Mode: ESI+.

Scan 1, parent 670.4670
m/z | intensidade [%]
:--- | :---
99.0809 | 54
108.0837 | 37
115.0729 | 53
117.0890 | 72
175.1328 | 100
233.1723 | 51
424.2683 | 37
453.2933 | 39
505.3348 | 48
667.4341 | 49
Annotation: Low-mass fragments fit 99.0809 C6H11O+. Observed at 9.2 min.

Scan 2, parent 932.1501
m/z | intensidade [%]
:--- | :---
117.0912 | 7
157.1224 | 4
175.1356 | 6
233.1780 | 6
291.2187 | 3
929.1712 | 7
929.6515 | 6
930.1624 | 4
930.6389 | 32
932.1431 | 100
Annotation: Low-mass fragments fit 157.1224 C9H17O2+, 117.0912 C6H13O2+. Observed at 9.1 min.

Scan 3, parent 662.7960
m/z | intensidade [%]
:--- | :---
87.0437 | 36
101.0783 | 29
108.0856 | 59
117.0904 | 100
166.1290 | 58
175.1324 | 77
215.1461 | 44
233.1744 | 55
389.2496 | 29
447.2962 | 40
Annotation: Low-mass fragments fit 87.0437 C4H7O2+. Observed at 9.2 min.

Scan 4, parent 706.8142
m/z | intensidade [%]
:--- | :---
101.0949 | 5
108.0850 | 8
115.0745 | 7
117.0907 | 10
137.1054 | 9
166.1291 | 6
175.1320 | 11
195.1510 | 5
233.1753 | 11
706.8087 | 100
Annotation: Low-mass fragments fit 117.0907 C6H13O2+. Observed at 9.1 min.

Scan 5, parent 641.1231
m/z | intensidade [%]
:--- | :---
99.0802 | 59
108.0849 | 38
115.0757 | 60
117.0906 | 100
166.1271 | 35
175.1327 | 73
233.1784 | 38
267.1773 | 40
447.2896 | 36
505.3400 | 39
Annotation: Low-mass fragments fit 115.0757 C6H11O2+, 99.0802 C6H11O+. Observed at 9.3 min.

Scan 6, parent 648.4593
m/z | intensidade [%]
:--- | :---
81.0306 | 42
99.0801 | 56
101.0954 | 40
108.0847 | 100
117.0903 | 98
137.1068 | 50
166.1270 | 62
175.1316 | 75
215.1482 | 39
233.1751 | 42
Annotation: Low-mass fragments fit 137.1068 C8H13N2+, 99.0801 C6H11O+. Observed at 9.3 min.

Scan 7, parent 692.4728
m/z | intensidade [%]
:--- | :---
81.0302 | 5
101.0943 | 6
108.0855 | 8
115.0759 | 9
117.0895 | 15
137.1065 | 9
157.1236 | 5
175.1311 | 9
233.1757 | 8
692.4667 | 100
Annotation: Low-mass fragments fit 137.1065 C8H13N2+, 115.0759 C6H11O2+. Observed at 9.1 min.

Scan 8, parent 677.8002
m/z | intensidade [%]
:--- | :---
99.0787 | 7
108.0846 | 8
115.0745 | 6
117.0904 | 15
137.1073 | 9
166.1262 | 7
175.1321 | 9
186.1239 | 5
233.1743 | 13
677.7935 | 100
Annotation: Low-mass fragments fit 137.1073 C8H13N2+. Observed at 9.2 min.

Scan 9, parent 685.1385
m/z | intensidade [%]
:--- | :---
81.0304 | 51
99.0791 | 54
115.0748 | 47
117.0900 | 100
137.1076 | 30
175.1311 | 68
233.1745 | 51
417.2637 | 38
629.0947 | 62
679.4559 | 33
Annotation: Low-mass fragments fit 137.1076 C8H13N2+. Observed at 9.2 min.

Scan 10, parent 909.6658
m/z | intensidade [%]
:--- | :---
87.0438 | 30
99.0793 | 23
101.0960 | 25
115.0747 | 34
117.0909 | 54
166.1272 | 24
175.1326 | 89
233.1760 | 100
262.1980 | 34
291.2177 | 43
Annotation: Low-mass fragments fit 117.0909 C6H13O2+, 101.0960 C6H13O+, 87.0438 C4H7O2+. Observed at 9.2 min.

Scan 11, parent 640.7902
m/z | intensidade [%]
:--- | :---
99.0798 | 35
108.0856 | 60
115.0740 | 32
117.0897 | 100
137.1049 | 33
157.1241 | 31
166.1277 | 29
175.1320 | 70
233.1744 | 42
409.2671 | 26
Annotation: Unknown. Observed at 9.3 min.

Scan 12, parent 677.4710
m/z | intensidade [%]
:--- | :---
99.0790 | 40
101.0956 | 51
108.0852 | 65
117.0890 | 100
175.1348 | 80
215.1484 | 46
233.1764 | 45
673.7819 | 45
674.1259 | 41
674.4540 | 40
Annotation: Unassigned. Observed at 9.1 min.

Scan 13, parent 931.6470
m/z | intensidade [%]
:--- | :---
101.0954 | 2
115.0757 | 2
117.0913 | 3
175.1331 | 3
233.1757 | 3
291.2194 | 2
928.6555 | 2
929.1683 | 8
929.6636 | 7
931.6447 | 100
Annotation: Low-mass fragments fit 117.0913 C6H13O2+, 115.0757 C6H11O2+. Observed at 9.1 min.

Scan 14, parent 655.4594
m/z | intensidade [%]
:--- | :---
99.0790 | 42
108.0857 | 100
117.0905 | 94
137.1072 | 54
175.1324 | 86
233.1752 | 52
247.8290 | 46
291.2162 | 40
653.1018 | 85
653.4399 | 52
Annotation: Low-mass fragments fit 137.1072 C8H13N2+. Observed at 9.2 min.

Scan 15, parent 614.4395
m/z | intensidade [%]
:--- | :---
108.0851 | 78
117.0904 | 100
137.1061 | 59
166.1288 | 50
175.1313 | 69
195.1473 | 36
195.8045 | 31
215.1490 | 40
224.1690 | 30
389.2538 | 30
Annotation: Unassigned. Observed at 9.2 min.
